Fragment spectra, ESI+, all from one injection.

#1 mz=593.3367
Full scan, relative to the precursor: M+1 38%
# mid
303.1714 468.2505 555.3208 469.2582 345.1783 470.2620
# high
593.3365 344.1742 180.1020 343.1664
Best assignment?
Tentatively Urobilinogen, CCC1=C(C)C(Cc2[nH]c(Cc3[nH]c(CC4NC(=O)C(C)=C4CC)c(C)c3CCC(=O)O)c(CCC(=O)O)c2C)NC1=O (C33H44N4O6, [M+H]+). Likely class: Tetrapyrroles and derivatives. Observed at 1.3 min.
Annotated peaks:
180.1020 C10H14NO2+
303.1714 C17H23N2O3+
343.1664 C19H23N2O4+
344.1742 C19H24N2O4+•
468.2505 C26H34N3O5+
469.2582 C28H37O6+
555.3208 C30H43N4O6+ (loss of C3H2)
593.3365 C33H45N4O6+ precursor
Structure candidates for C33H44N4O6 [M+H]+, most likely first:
Urobilinogen, CCC1=C(C)C(Cc2[nH]c(Cc3[nH]c(CC4NC(=O)C(C)=C4CC)c(C)c3CCC(=O)O)c(CCC(=O)O)c2C)NC1=O: 0.57
CCC1=C(C)C(Cc2[nH]c(Cc3[nH]c(CC4NC(=O)C(CC)=C4C)c(C)c3CCC(=O)O)c(CCC(=O)O)c2C)NC1=O: 0.06
not listed: 0.37

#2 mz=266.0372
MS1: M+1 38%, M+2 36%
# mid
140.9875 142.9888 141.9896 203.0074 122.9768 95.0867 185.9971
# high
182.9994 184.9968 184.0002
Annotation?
Unassigned. Observed at 1.3 min.

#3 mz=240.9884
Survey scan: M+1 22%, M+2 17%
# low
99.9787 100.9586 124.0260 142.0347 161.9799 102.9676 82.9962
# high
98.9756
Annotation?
Reads as inorganic or metal-containing ion. Observed at 1.3 min.

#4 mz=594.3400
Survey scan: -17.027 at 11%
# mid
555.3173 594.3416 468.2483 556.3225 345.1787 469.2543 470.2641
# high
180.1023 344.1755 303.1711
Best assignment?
Tentatively Urobilinogen, CCC1=C(C)C(Cc2[nH]c(Cc3[nH]c(CC4NC(=O)C(C)=C4CC)c(C)c3CCC(=O)O)c(CCC(=O)O)c2C)NC1=O (C33H44N4O6, [M+H]+). Likely class: Tetrapyrroles and derivatives. The selected precursor is its M+1 isotope peak. Observed at 1.3 min.

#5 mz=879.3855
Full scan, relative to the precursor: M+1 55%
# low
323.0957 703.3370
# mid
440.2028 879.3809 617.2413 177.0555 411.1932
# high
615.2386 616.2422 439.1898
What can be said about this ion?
Best ion formula, uncertain: C48H55N4O12+. This scan alone may not settle the call. Observed at 1.3 min.
Annotated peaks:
177.0555 C10H9O3+
411.1932 C23H27N2O5+
879.3809 C48H55N4O12+ precursor

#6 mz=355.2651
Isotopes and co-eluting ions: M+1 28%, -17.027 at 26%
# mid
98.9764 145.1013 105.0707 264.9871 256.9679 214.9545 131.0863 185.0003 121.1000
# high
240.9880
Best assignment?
Best ion formula, uncertain: C24H35O2+. Some main peaks are unassigned, so the spectrum may be mixed. Observed at 1.3 min.

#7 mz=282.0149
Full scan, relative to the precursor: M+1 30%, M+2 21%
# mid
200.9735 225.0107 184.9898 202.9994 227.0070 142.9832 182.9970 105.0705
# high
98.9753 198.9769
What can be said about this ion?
Unknown. Observed at 1.3 min.

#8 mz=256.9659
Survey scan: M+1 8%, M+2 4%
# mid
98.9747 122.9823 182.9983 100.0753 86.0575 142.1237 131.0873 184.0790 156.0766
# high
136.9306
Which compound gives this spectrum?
No confident match or formula. Observed at 1.3 min.

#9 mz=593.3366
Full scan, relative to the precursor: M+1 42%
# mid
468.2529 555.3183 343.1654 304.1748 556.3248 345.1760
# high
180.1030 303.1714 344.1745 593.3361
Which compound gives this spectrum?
Tentatively Urobilinogen, CCC1=C(C)C(Cc2[nH]c(Cc3[nH]c(CC4NC(=O)C(C)=C4CC)c(C)c3CCC(=O)O)c(CCC(=O)O)c2C)NC1=O (C33H44N4O6, [M+H]+). Likely class: Tetrapyrroles and derivatives. Observed at 1.3 min.
Annotated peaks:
180.1030 C10H14NO2+
303.1714 C17H23N2O3+
343.1654 C19H23N2O4+
344.1745 C19H24N2O4+•
555.3183 C30H43N4O6+ (loss of C3H2)
593.3361 C33H45N4O6+ precursor
Structure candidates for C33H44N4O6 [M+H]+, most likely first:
Urobilinogen, CCC1=C(C)C(Cc2[nH]c(Cc3[nH]c(CC4NC(=O)C(C)=C4CC)c(C)c3CCC(=O)O)c(CCC(=O)O)c2C)NC1=O: 0.61
CCC1=C(C)C(Cc2[nH]c(Cc3[nH]c(CC4NC(=O)C(CC)=C4C)c(C)c3CCC(=O)O)c(CCC(=O)O)c2C)NC1=O: 0.06
not listed: 0.33

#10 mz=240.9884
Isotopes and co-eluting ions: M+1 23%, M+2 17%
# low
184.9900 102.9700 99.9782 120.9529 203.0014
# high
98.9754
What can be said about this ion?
Reads as inorganic or metal-containing ion. Observed at 1.3 min.

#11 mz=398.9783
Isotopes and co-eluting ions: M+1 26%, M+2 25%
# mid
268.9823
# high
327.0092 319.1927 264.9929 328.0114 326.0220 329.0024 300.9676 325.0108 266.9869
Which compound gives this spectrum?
Unknown. Observed at 1.3 min.

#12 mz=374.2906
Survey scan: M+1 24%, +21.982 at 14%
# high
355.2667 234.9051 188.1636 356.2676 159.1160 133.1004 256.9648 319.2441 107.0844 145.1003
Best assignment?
Unknown. Observed at 1.3 min.

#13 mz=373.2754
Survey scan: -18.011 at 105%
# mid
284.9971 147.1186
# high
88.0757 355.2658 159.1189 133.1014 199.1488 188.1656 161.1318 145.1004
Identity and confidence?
The ion is C24H37O3+. Observed at 1.3 min.

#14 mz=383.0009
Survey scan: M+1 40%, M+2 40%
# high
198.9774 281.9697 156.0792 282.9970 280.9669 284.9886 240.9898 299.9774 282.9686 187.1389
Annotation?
Unknown. Observed at 1.3 min.

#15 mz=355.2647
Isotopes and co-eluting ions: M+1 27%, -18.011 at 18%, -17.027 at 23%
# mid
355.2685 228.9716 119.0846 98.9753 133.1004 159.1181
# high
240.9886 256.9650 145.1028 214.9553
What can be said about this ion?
Best ion formula, uncertain: C24H35O2+. Some main peaks are unassigned, so the spectrum may be mixed. Observed at 1.3 min.

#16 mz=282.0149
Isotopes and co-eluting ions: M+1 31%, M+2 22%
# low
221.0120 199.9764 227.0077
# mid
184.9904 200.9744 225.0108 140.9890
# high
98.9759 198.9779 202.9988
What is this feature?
Unassigned. Observed at 1.3 min.

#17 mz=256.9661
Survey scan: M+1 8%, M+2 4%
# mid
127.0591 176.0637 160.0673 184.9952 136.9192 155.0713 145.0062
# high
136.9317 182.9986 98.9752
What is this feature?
Unknown. Observed at 1.3 min.

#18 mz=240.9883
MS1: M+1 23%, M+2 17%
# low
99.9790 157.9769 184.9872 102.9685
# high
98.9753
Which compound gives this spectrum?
Reads as inorganic or metal-containing ion. Observed at 1.3 min.

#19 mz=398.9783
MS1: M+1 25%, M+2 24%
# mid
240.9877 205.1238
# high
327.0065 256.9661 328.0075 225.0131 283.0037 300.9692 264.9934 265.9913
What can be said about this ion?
No confident match or formula. Observed at 1.3 min.

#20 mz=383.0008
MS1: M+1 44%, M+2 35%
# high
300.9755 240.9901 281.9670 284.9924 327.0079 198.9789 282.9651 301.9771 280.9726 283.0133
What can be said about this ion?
No annotation. Observed at 1.3 min.

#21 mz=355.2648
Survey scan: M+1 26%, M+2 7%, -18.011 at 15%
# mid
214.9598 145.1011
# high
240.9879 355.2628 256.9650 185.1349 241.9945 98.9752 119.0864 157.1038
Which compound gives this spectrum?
Best ion formula, uncertain: C24H35O2+. Some main peaks are unassigned, so the spectrum may be mixed. Observed at 1.3 min.

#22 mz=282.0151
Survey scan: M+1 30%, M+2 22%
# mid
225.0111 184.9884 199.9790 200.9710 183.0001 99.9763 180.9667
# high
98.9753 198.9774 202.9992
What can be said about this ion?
Not annotated. Observed at 1.3 min.

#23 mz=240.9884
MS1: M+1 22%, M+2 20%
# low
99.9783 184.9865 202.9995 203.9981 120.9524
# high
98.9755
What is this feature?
Reads as inorganic or metal-containing ion. Observed at 1.4 min.

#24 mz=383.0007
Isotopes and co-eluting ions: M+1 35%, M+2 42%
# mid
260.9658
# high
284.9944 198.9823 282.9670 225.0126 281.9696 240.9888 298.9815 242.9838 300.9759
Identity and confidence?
Unknown. Observed at 1.4 min.

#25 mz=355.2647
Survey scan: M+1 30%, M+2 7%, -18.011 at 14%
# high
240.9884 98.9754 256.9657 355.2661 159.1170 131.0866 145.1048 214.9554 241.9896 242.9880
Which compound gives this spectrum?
The ion is C24H35O2+. This scan alone may not settle the call. Some main peaks are unassigned, so the spectrum may be mixed. Observed at 1.4 min.

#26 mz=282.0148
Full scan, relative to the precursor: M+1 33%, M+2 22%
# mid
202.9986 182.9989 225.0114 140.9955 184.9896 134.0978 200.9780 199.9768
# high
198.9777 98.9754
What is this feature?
Losses from the precursor: C2H8NO4P to 140.9955. Observed at 1.4 min.

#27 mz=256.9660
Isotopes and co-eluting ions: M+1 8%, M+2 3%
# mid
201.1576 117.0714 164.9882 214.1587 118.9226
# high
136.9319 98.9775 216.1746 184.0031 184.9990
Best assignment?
No confident match or formula. Observed at 1.4 min.

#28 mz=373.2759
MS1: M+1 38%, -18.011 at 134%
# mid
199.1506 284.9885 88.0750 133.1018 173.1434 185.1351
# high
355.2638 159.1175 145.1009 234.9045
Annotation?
The ion is C24H37O3+. Some main peaks are unassigned, so the spectrum may be mixed. Observed at 1.4 min.

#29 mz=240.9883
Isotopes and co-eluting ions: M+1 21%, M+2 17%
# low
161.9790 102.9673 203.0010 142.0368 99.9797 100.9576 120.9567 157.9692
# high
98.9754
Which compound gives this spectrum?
Reads as inorganic or metal-containing ion. Observed at 1.4 min.

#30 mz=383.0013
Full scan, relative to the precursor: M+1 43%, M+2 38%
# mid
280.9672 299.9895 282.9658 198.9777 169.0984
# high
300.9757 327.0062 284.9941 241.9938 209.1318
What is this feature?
Not annotated. Observed at 1.4 min.

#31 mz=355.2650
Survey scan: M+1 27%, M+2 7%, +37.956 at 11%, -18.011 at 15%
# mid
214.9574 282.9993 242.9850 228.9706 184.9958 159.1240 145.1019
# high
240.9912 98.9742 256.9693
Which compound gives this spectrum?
The ion is C24H35O2+. This scan alone may not settle the call. Some main peaks are unassigned, so the spectrum may be mixed. Observed at 1.4 min.

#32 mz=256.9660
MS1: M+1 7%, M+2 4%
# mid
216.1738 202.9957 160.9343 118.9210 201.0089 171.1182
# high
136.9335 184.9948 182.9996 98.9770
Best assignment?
Unassigned. Observed at 1.4 min.

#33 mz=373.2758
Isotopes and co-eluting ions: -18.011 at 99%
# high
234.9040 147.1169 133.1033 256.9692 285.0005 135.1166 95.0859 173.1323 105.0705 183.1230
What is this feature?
Best ion formula, uncertain: C24H37O3+. Some main peaks are unassigned, so the spectrum may be mixed. Observed at 1.4 min.

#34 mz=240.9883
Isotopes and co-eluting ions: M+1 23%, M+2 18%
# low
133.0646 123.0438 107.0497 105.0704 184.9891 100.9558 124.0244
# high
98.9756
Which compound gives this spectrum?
Reads as inorganic or metal-containing ion. Observed at 1.4 min.
